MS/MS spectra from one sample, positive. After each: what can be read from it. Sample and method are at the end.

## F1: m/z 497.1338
{"peaks": {"76.0213": [23.0, "C2H6NS+"], "130.0503": [69.4, "C5H8NO3+"], "131.0545": 6.5, "148.0399": [45.7, "C8H6NO2+"], "162.0226": [8.0, "C5H8NO3S+"], "170.0272": [6.1, "C7H8NO2S+"], "172.0610": [27.9, "C7H10NO4+"], "179.0488": 25.7, "179.0814": 3.9, "189.0338": 33.5, "229.0643": 7.8, "247.0759": 22.3, "257.0593": 4.2, "275.0697": 80.9, "276.0731": 7.6, "282.0917": 9.8, "332.0909": 4.5, "350.1023": 100.0, "351.1035": 11.4, "352.0975": [5.7, "C15H18N3O5S+"], "422.1024": [17.4, "C18H20N3O7S+ (loss of C2H5NO2)"], "453.1419": [9.0, "C19H25N4O7S+ (loss of CO2)"]}}
Result: Ion C20H25N4O9S+, likely [M+H]+ of C20H24N4O9S; structure open. Likely class: Carboxylic acids and derivatives. Eluted at 2.5 min.

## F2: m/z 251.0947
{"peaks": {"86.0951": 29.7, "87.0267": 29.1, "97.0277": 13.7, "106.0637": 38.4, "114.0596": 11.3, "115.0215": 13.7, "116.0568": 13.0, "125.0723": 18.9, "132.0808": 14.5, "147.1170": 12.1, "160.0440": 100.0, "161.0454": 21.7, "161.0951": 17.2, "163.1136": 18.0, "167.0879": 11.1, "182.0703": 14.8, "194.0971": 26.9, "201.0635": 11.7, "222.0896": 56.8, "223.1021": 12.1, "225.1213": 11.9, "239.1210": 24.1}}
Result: By mass alone: 147.1170 C11H15+, 125.0723 C6H9N2O+, 86.0951 C5H12N+. Possible markers: 86.0951 (leucine or isoleucine immonium). Tentative formulas, best first: C12H16N2O2P+ (score 0.26, explains 69%). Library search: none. Eluted at 2.5 min.

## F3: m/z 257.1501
{"peaks": {"84.0432": [12.6, "C4H6NO+"], "86.0979": [80.6, "C5H12N+"], "98.0602": [23.4, "C5H8NO+"], "106.0629": 15.2, "114.0376": 15.2, "115.0199": 12.9, "116.0709": [23.6, "C5H10NO2+"], "126.0562": [27.3, "C6H8NO2+"], "129.1034": [16.8, "C6H13N2O+"], "147.1133": [14.4, "C6H15N2O2+"], "160.0468": 25.7, "175.0928": 11.3, "175.1180": 33.1, "182.1213": 18.1, "183.1167": 12.1, "196.1023": 10.5, "210.1299": 15.7, "211.1420": [100.0, "C11H19N2O2+ (loss of CH2O2)"], "220.0863": 11.8, "238.1566": 11.3, "255.1231": 13.6, "257.1522": [50.9, "C12H21N2O4+ (precursor)"]}}
Result: Ion formula probably C12H21N2O4+. Likely class: Carboxylic acids and derivatives. Eluted at 2.5 min.

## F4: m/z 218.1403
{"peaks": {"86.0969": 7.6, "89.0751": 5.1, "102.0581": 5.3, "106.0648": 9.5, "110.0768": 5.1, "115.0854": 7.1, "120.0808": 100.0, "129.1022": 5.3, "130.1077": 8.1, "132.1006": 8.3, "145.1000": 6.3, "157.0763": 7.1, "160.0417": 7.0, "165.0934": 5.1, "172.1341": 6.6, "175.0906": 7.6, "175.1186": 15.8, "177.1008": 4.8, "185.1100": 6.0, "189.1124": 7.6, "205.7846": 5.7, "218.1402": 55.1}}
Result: By mass alone: 86.0969 C5H12N+. Tentative formulas, best first: C10H20NO4+ (score 0.41, explains 46%). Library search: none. Eluted at 2.5 min.

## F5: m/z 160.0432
{"peaks": {"80.0757": 1.2, "84.0826": 2.0, "87.0239": 1.2, "114.0373": [19.6, "C5H8NS+ (loss of CH2O2)"], "114.9694": 1.6, "115.0220": [1.7, "C5H7OS+ (loss of CH3NO)"], "115.0565": 1.3, "115.0855": 1.0, "117.9818": 1.0, "125.0948": 1.0, "128.0615": 2.9, "132.0830": 2.0, "135.9716": 1.6, "137.0661": 1.5, "143.0639": 1.4, "160.0432": [100.0, "C6H10NO2S+ (precursor)"]}}
Result: Ion formula probably C6H10NO2S+. Eluted at 2.6 min.

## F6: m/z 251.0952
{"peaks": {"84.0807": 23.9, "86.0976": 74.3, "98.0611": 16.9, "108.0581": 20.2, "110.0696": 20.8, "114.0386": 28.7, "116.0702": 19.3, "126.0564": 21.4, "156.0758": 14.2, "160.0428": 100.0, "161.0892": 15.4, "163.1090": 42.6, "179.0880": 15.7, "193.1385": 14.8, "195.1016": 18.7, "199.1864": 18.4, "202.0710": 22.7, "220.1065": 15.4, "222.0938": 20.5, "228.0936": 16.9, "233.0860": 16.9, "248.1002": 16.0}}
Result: Losses from the precursor: H2O to 233.0860. Tentative formulas, best first: C11H15N4OS+ (score 0.74, explains 66%). If right, neutral C11H14N4OS, [M+H]+. Under C11H15N4OS+: assigned ions: 233.0860 C11H13N4S+, 114.0386 C5H8NS+, 110.0696 C5H8N3+, 98.0611 C5H8NO+, 86.0976 C5H12N+, 84.0807 C5H10N+. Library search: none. Eluted at 2.6 min.

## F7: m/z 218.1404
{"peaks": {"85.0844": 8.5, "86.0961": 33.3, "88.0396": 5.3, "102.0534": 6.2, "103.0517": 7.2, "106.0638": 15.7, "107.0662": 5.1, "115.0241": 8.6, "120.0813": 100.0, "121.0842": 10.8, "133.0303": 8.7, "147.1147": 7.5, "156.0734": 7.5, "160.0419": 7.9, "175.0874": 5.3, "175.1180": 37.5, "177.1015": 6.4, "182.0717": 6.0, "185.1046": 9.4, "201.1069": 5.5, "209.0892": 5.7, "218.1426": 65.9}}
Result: By mass alone: 88.0396 C3H6NO2+, 86.0961 C5H12N+. Possible markers: 86.0961 (leucine or isoleucine immonium). No confident formula. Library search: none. Eluted at 2.6 min.

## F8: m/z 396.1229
{"peaks": {"86.0966": [35.6, "C5H12N+"], "106.0685": [34.0, "C4H12NS+"], "116.0713": [42.6, "C5H10NO2+"], "128.0515": [33.1, "C6H10NS+"], "134.0600": [25.4, "C8H8NO+"], "160.0433": [93.0, "C6H10NO2S+"], "171.0759": [23.6, "C7H11N2O3+"], "174.0575": [61.5, "C7H12NO2S+"], "177.1028": [37.6, "C10H13N2O+"], "213.1240": [76.7, "C10H17N2O3+"], "215.1379": 24.7, "217.1145": 30.2, "219.1233": 37.2, "266.1260": 37.9, "333.0892": [57.1, "C16H17N2O4S+ (loss of CH5NO2)"], "336.6953": 38.3, "350.1548": 100.0, "351.1589": 24.9, "352.1363": 50.1, "378.1127": [58.5, "C17H20N3O5S+ (loss of H2O)"], "394.2286": 88.4, "396.1206": [88.9, "C17H22N3O6S+ (precursor)"]}}
Result: Ion C17H22N3O6S+, likely [M+H]+ of C17H21N3O6S; structure open. Eluted at 2.6 min.

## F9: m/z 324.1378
{"peaks": {"80.0491": [5.5, "C5H6N+"], "86.0960": [4.3, "C5H12N+"], "106.0649": [13.4, "C7H8N+"], "114.0548": [13.0, "C5H8NO2+"], "116.0697": [7.6, "C5H10NO2+"], "120.0819": [4.9, "C8H10N+"], "125.0718": [11.4, "C6H9N2O+"], "133.0493": 4.9, "144.0659": [4.9, "C6H10NO3+"], "147.0922": [4.9, "C9H11N2+"], "151.0878": [5.5, "C8H11N2O+"], "160.0423": [26.3, "C6H10NO2S+"], "161.0926": [20.0, "C6H13N2O3+"], "163.1087": [20.0, "C6H15N2O3+"], "174.0592": [12.2, "C7H12NO2S+"], "175.0874": [12.9, "C10H11N2O+"], "189.0689": [8.8, "C7H13N2O2S+"], "191.0831": 5.0, "279.1140": [5.2, "C14H19N2O2S+ (loss of CH3NO)"], "307.1111": [18.2, "C15H19N2O3S+ (loss of NH3)"], "322.1837": 4.1, "324.1378": [100.0, "C15H22N3O3S+ (precursor)"]}}
Result: Tentatively CC1(C)SC(CNC(=O)C(N)c2ccccc2)NC1C(=O)O or a related isomer (C15H21N3O3S, [M+H]+). Eluted at 2.6 min.
Possible structures for C15H21N3O3S [M+H]+ (probability): CC1(C)SC(CNC(=O)C(N)c2ccccc2)NC1C(=O)O, p=0.30; CC1(C)SC(C(N)C(=O)NCc2ccccc2)NC1C(=O)O, p=0.04; not listed, p=0.66

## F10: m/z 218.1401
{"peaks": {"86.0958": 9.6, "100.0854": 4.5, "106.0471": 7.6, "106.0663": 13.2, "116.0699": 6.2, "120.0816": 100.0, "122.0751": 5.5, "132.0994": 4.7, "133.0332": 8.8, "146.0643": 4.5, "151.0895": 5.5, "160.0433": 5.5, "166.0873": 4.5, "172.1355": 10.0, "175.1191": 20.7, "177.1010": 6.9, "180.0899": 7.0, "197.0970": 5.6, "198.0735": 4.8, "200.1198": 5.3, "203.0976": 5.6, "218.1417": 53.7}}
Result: Tentative formulas, best first: C10H20NO4+ (score 0.52, explains 47%). If right, neutral C10H19NO4, [M+H]+. Under C10H20NO4+: fragments: 166.0873 C9H12NO2+, 120.0816 C8H10N+, 116.0699 C5H10NO2+, 106.0663 C7H8N+, 86.0958 C5H12N+. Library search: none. Eluted at 2.6 min.

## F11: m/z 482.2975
{"peaks": {"86.0951": [7.8, "C5H12N+"], "116.0710": [10.0, "C5H10NO2+"], "125.0718": [7.1, "C6H9N2O+"], "127.0860": [10.7, "C6H11N2O+"], "137.0609": [15.1, "C8H9O2+"], "139.0875": [8.9, "C7H11N2O+"], "155.0824": [29.7, "C7H11N2O2+"], "160.0420": 8.7, "161.0917": [25.2, "C6H13N2O3+"], "163.1082": [9.0, "C6H15N2O3+"], "183.1513": 11.8, "211.1479": [7.1, "C16H19+"], "213.1211": 6.7, "215.1405": 7.7, "240.1731": [12.7, "C17H22N+"], "268.1649": [10.6, "C13H22N3O3+"], "333.0894": 6.8, "336.2132": 9.2, "339.2381": [12.6, "C17H31N4O3+"], "367.2347": [19.2, "C18H31N4O4+"], "480.2740": 10.7, "482.2962": [100.0, "C23H40N5O6+ (precursor)"]}}
Result: Ion C23H40N5O6+, likely [M+H]+ of C23H39N5O6; structure open. Likely class: Polypeptides. This scan alone may not settle the call. Eluted at 2.6 min.

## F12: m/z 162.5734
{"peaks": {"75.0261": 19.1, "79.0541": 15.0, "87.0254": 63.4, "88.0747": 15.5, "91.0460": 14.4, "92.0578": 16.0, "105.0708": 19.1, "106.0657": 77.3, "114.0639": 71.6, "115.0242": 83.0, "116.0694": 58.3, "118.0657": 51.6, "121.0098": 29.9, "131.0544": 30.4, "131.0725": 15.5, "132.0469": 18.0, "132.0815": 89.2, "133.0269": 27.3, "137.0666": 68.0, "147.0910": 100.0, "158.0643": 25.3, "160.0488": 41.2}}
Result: No confident formula. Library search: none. Eluted at 2.6 min.

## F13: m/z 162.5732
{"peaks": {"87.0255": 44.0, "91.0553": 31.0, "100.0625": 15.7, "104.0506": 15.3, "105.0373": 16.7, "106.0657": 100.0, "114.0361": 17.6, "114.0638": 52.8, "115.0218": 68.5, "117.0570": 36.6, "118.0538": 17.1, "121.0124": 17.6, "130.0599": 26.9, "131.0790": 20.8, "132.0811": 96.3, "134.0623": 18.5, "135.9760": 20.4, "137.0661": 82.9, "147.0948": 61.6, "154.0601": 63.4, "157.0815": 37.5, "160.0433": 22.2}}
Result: No confident formula. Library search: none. Eluted at 2.6 min.

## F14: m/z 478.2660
{"peaks": {"125.0711": [9.5, "C6H9N2O+"], "153.0655": [15.1, "C7H9N2O2+"], "155.0845": [7.7, "C12H11+"], "160.0429": 17.9, "161.0934": [5.9, "C6H13N2O3+"], "174.0606": 8.9, "183.1495": [46.3, "C10H19N2O+"], "201.0672": [9.0, "C11H9N2O2+"], "217.0982": [16.8, "C12H13N2O2+"], "250.1206": 30.5, "324.1359": 6.9, "335.2086": 57.8, "336.2136": 10.7, "363.2038": [100.0, "C18H27N4O4+"], "364.2075": 20.9, "365.2116": 8.9, "435.1709": 21.7, "436.1753": 6.1, "475.2550": 7.0, "476.2031": 6.5, "476.2578": 7.5, "478.2669": [48.6, "C23H36N5O6+ (precursor)"]}}
Result: Ion C23H36N5O6+, likely [M+H]+ of C23H35N5O6; structure open. This scan alone may not settle the call. Eluted at 2.6 min.

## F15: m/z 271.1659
{"peaks": {"110.0718": 14.0, "112.0760": [58.6, "C6H10NO+"], "114.0363": 11.8, "116.0719": [71.6, "C5H10NO2+"], "127.0322": 7.7, "129.0984": 18.7, "130.0640": [17.2, "C9H8N+"], "132.0877": 8.7, "140.0700": [100.0, "C7H10NO2+"], "153.0910": [7.7, "C9H13O2+"], "154.0833": 8.1, "156.1015": [13.2, "C8H14NO2+"], "159.0906": [15.8, "C10H11N2+"], "160.0431": 8.1, "163.1086": [8.9, "C6H15N2O3+"], "174.0583": 17.4, "203.0529": 7.9, "207.0975": 8.3, "225.1604": [21.1, "C12H21N2O2+ (loss of CH2O2)"], "253.1578": 13.2, "261.1353": 11.2, "262.1183": 14.2}}
Result: Ion formula probably C13H23N2O4+. Eluted at 2.6 min.

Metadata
Organism or sample type: Mus musculus
Acquired on: maXis
Preparation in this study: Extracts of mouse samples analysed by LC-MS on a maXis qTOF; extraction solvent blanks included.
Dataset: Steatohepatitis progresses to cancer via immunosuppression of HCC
Tags: HCC, NAFLD, NASH
Repository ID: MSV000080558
